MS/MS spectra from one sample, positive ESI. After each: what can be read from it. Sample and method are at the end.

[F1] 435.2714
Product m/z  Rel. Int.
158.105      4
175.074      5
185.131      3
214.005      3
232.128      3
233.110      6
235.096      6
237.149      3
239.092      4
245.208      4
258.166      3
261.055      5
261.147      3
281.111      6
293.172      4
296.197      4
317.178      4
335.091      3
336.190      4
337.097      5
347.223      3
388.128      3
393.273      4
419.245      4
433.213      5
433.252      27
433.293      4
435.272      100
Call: Best ion formula, uncertain: C25H39O6+. A better scan would help confirm this. RT 272 s.

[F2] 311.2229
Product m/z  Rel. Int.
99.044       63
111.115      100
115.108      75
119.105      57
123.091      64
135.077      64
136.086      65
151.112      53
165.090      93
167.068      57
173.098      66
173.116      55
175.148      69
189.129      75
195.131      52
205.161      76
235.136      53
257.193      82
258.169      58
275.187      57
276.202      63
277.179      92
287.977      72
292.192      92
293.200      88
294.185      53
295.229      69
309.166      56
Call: Composition C18H31O4+; not identified further. A better scan would help confirm this. Much of the strong signal is not assigned to this ion. RT 272 s.

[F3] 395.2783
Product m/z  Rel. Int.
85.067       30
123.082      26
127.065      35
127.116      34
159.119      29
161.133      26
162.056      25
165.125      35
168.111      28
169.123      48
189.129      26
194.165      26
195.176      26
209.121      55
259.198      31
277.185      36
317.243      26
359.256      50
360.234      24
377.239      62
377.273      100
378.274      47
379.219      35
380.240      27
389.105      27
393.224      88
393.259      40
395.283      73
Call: Neutral losses: 2 H2O to 359.256. Fragments with one fitting formula: 161.133 C12H17+. No formula scored well. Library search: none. RT 273 s.

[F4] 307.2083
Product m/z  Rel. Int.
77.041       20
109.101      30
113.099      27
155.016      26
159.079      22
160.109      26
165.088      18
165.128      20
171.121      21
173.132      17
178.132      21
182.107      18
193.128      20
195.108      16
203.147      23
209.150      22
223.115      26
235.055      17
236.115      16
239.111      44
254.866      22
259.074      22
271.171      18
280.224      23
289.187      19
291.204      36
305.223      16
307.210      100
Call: Fragments with one fitting formula: 165.128 C11H17O+, 109.101 C8H13+. No formula scored well. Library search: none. RT 274 s.

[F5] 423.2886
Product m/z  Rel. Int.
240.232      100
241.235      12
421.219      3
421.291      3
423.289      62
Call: [M+H]+ of C20H42N2O5S; probably CCCCCCCCCCCC(=O)NCCC[N+](C)(C)CC(O)CS(=O)(=O)[O-] or a near isomer. (p = 0.81). RT 276 s.
Assigned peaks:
240.232 = C15H30NO+
423.289 = C20H43N2O5S+ precursor
Candidates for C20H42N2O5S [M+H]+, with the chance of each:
CCCCCCCCCCCC(=O)NCCC[N+](C)(C)CC(O)CS(=O)(=O)[O-] 81%
none of these 19%

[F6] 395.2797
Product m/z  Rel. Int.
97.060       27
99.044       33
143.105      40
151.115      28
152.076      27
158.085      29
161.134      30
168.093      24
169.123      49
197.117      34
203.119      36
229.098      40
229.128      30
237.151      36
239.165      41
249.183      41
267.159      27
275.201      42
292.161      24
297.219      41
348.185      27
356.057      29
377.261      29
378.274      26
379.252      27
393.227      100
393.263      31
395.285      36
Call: Best ion formula, uncertain: C23H39O5+. A better scan would help confirm this. Much of the strong signal is not assigned to this ion. RT 276 s.

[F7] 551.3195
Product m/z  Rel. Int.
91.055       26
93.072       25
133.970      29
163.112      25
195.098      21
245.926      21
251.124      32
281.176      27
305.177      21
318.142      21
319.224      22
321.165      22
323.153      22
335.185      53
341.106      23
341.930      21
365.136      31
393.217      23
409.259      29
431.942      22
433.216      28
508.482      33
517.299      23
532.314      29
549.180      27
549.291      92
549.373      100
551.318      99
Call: Fragments with one fitting formula: 163.112 C11H15O+, 91.055 C7H7+. Often a marker: 91.055 (benzyl or tropylium); isomers are possible. No formula scored well. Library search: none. RT 276 s.

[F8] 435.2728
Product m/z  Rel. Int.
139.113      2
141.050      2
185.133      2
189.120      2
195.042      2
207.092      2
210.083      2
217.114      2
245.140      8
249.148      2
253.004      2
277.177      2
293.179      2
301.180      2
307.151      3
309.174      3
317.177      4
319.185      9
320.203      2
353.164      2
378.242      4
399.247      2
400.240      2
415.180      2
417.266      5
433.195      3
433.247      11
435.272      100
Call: Best ion formula, uncertain: C25H39O6+. A better scan would help confirm this. RT 279 s.

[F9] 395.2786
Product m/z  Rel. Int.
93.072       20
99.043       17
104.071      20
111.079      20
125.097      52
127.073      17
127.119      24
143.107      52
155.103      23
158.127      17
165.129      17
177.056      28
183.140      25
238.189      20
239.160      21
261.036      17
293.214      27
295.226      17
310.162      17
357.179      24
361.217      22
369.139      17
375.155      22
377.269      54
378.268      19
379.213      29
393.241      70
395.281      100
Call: Best ion formula, uncertain: C23H39O5+. Much of the strong signal is not assigned to this ion. RT 281 s.

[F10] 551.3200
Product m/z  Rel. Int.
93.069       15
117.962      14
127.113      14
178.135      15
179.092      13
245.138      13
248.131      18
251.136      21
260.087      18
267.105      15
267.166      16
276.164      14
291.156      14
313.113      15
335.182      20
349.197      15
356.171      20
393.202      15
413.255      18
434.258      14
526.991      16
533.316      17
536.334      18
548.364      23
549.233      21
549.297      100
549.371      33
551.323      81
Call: No formula scored well. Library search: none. RT 282 s.

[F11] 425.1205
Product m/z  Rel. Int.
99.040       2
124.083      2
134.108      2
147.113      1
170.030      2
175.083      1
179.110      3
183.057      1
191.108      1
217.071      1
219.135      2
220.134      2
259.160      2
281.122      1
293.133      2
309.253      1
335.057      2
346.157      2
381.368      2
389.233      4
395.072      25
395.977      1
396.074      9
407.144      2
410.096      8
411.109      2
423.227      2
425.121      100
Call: Likely formula C21H22O8 ([M+Na]+, ion C21H22NaO8+). Likely class: Flavonoids. (p = 0.83). RT 283 s.
Assigned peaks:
191.108 = C12H15O2+
217.071 = C9H13O6+
395.072 = C19H16NaO8+ (C2H6 lost)
425.121 = C21H22NaO8+ precursor

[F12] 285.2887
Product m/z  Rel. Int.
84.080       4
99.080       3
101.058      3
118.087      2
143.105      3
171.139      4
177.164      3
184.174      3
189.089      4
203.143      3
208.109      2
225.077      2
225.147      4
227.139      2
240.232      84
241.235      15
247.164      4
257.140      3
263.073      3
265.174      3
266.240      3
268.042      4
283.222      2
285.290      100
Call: Best ion formula, uncertain: C17H37N2O+. (p = 0.61). RT 285 s.
Assigned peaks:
84.080 = C5H10N+
99.080 = C6H11O+
240.232 = C15H30NO+ (C2H7N lost)
285.290 = C17H37N2O+ precursor
Candidates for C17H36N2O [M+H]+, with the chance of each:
N-[3-(Dimethylamino)propyl]dodecanamide, CCCCCCCCCCCC(=O)NCCCN(C)C 16%
N-[2-(dimethylamino)ethyl]tridecanamide, CCCCCCCCCCCCC(=O)NCCN(C)C 6%
none of these 78%

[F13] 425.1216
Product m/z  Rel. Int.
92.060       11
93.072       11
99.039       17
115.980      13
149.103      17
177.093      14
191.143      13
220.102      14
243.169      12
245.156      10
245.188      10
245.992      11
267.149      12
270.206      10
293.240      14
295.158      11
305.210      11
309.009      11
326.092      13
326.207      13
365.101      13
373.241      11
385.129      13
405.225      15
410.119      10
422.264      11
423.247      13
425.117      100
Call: Best ion formula, uncertain: C21H22NaO8+. A better scan would help confirm this. Much of the strong signal is not assigned to this ion. RT 285 s.

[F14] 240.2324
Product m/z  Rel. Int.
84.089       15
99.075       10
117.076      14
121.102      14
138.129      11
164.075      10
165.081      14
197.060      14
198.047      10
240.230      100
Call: Best ion formula, uncertain: C15H30NO+. A better scan would help confirm this. RT 287 s.

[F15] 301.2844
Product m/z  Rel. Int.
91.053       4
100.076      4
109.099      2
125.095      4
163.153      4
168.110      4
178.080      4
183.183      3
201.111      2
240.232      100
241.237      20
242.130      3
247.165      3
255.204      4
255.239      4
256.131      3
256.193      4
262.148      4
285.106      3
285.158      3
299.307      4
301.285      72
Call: Likely formula C17H36N2O2 ([M+H]+, ion C17H37N2O2+). A better scan would help confirm this. (p = 0.90). RT 287 s.
Assigned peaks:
100.076 = C5H10NO+
125.095 = C8H13O+
240.232 = C15H30NO+ (C2H7NO lost)
301.285 = C17H37N2O2+ precursor
Candidates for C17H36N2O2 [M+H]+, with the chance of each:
lauramidopropyl dimethylamine oxide, CCCCCCCCCCCC(=O)NCCC[N+](C)(C)[O-] 45%
none of these 55%

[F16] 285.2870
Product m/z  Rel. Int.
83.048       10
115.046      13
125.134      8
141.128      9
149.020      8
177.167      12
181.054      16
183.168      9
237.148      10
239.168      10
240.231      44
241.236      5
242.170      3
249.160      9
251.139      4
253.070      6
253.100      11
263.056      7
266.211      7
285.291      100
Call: Composition C17H37N2O+; not identified further. A better scan would help confirm this. RT 287 s.

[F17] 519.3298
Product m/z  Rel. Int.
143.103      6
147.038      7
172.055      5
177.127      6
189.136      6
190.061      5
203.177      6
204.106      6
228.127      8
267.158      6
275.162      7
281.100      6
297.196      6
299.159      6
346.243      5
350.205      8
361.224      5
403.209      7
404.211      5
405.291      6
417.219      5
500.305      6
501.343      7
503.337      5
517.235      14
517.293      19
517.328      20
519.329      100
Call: Best ion formula, uncertain: C28H48NaO7+. A better scan would help confirm this. RT 287 s.

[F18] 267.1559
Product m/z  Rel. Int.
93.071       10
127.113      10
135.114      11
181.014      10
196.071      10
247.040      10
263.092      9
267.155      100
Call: Best ion formula, uncertain: C13H24NaO4+. A better scan would help confirm this. RT 288 s.

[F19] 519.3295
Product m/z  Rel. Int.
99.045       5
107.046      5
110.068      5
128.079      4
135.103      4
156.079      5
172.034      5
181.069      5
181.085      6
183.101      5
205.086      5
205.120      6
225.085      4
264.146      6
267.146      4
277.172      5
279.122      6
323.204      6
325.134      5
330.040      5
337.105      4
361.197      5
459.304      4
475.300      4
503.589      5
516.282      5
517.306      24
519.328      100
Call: Best ion formula, uncertain: C28H48NaO7+. A better scan would help confirm this. RT 289 s.

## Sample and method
Species: Homo sapiens
Mass spectrometer: maXis
Preparation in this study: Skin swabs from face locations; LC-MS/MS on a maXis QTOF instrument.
Material: facial skin swab
Time: end of washout, week 4
Treatment: no cleanser (washout, water only)
Title: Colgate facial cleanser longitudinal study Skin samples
